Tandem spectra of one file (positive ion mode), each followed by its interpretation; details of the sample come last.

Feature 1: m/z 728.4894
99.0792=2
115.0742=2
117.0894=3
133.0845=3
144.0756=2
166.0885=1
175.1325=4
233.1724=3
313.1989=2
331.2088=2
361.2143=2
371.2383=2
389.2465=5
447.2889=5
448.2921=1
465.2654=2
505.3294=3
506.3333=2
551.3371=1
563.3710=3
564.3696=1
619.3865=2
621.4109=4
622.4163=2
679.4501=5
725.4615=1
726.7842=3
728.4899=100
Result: Small ions: 144.0756 C5H10N3O2+. RT = 547 s

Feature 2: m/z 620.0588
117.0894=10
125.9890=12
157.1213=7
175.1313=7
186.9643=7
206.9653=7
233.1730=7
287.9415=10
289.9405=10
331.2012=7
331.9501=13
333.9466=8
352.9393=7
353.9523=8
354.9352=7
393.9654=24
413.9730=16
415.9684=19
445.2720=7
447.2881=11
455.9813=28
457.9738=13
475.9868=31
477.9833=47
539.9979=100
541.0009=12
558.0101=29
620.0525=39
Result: Likely inorganic or metal-containing ion. RT = 536 s

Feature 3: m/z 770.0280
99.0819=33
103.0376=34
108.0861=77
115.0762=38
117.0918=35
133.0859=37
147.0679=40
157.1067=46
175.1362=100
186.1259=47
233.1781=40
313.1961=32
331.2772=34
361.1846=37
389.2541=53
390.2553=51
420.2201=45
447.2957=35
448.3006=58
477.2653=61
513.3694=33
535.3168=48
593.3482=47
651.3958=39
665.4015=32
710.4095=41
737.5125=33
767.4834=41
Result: Small ions: 133.0859 C6H13O3+. RT = 521 s

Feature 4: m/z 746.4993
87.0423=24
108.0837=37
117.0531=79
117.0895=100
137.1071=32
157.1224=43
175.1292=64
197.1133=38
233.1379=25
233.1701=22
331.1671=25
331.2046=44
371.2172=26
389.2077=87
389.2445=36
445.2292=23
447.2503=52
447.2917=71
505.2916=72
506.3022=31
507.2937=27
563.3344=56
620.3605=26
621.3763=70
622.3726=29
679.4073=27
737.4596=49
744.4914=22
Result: Small ions: 157.1224 C9H17O2+, 137.1071 C8H13N2+. RT = 537 s

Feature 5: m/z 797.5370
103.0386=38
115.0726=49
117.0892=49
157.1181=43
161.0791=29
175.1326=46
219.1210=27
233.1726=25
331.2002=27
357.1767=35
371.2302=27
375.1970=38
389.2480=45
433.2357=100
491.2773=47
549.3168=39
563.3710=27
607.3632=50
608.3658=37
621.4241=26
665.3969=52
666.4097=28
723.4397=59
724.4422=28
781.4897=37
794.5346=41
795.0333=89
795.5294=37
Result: Small ions: 103.0386 C4H7O3+. RT = 543 s

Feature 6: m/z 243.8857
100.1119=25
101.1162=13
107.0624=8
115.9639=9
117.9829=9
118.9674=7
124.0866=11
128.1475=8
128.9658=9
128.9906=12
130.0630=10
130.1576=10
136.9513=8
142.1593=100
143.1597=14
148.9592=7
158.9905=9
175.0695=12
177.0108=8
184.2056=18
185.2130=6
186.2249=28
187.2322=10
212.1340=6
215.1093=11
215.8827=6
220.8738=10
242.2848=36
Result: Unknown. RT = 764 s

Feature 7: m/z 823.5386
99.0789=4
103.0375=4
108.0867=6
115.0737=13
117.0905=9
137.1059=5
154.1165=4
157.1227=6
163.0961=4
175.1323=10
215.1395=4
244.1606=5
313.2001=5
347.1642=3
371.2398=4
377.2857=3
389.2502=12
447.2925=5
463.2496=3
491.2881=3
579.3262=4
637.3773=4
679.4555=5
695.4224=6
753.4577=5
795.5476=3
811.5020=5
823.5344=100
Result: Small ions: 163.0961 C7H15O4+, 117.0905 C6H13O2+. RT = 528 s

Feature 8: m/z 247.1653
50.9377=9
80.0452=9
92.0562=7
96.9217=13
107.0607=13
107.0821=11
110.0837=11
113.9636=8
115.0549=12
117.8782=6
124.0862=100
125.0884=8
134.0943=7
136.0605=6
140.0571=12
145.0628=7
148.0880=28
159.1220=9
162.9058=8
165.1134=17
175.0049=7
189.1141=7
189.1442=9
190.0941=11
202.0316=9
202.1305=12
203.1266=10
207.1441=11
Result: Best ion formula, uncertain: C11H23N2O4+. Much of the strong signal is not assigned to this ion. RT = 529 s

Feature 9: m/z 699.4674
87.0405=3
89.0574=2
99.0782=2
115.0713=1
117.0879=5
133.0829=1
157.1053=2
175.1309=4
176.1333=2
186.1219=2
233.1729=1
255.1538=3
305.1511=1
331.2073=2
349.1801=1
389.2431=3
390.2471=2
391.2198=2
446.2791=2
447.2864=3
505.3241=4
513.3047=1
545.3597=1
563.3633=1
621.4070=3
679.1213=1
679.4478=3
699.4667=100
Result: No annotation. RT = 536 s

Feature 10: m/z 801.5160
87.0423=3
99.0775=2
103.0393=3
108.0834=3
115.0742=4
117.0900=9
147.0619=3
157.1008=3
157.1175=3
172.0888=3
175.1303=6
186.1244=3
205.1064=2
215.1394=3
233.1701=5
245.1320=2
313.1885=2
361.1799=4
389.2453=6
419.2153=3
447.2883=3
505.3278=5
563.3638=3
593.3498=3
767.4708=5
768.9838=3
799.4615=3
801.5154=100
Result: Small ions: 157.1008 C12H13+, 103.0393 C4H7O3+. RT = 532 s

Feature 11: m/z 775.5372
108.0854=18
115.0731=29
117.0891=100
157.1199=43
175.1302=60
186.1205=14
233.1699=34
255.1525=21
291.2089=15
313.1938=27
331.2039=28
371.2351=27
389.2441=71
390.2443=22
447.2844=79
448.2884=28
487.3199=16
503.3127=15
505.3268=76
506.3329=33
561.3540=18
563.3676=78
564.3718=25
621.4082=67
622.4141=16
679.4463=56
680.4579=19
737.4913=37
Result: No confident match or formula. RT = 567 s

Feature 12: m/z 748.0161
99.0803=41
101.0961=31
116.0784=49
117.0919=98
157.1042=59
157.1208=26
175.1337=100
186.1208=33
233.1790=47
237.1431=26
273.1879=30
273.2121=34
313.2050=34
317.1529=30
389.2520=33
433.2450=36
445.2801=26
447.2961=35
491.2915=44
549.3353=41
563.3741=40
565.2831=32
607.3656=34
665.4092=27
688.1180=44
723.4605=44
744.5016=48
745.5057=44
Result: Small ions: 101.0961 C6H13O+, 99.0803 C6H11O+. RT = 524 s

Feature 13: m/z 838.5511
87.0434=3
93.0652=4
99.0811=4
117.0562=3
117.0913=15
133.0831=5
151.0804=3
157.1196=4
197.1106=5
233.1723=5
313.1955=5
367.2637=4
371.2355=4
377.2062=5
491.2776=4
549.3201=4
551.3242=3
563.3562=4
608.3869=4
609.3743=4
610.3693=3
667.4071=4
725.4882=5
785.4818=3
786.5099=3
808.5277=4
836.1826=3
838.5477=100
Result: Small ions: 117.0913 C6H13O2+, 87.0434 C4H7O2+. RT = 534 s

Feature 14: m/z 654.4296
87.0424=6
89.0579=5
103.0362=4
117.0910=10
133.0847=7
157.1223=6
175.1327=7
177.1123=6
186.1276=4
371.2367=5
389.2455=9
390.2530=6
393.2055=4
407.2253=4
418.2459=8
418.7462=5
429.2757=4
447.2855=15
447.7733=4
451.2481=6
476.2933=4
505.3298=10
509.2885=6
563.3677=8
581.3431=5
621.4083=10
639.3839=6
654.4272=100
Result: Small ions: 157.1223 C9H17O2+, 117.0910 C6H13O2+. RT = 560 s

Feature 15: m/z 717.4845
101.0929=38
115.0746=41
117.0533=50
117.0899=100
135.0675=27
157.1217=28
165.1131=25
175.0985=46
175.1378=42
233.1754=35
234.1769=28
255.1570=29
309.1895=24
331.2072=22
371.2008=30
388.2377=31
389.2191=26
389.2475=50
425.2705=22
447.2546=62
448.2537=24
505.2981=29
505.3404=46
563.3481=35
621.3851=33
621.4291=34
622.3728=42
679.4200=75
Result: Small ions: 165.1131 C8H13N4+, 157.1217 C9H17O2+. RT = 528 s

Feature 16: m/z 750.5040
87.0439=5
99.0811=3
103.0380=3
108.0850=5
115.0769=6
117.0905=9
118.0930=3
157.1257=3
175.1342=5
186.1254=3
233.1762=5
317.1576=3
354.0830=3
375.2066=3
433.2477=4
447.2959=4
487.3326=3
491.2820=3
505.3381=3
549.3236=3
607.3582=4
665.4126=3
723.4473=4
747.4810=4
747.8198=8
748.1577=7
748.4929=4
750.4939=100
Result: Small ions: 117.0905 C6H13O2+, 103.0380 C4H7O3+, 87.0439 C4H7O2+. RT = 521 s

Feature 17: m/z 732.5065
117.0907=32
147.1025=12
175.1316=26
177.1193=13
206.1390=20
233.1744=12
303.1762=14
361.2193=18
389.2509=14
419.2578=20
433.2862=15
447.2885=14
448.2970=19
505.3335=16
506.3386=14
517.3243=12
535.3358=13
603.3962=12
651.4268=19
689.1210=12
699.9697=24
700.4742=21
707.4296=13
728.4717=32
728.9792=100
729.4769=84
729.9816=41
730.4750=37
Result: Small ions: 117.0907 C6H13O2+. RT = 529 s

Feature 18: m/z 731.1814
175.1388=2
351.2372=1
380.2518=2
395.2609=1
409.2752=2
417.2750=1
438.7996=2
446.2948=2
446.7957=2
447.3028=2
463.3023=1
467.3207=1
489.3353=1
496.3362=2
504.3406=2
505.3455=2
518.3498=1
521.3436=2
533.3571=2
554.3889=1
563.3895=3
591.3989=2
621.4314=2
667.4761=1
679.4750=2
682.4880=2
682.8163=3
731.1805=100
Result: Best ion formula, uncertain: C32H36NaO18+. A better scan would help confirm this. RT = 645 s

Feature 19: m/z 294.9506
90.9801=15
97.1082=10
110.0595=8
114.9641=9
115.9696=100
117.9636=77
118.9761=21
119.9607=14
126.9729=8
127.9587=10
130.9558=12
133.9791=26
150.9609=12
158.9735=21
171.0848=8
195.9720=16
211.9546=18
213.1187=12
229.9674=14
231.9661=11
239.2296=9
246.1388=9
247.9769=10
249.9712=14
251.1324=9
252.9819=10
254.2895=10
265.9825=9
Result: Likely inorganic or metal-containing ion. RT = 682 s

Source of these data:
Source: Mus musculus
Acquired on: maXis
Treatment: drinking water only (control)
Time: day after treatment: d11
Material: feces
Method: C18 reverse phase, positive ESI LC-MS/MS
Treatment stage: Post-treatment
